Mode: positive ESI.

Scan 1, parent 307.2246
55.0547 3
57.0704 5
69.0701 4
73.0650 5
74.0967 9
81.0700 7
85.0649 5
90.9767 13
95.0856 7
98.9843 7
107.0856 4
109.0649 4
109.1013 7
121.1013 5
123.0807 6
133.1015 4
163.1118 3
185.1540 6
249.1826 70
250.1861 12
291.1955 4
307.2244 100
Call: Fragments with one fitting formula: 109.1013 C8H13+, 107.0856 C8H11+, 95.0856 C7H11+, 85.0649 C5H9O+, 81.0700 C6H9+, 74.0967 C4H12N+, 73.0650 C4H9O+, 69.0701 C5H9+, 57.0704 C4H9+. It comes off at 5.8 min.

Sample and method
Mass spectrometer: Q Exactive
Study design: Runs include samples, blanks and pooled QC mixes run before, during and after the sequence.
Run type: blank
Title: Laboratory UC Berkeley Metabolomics
MassIVE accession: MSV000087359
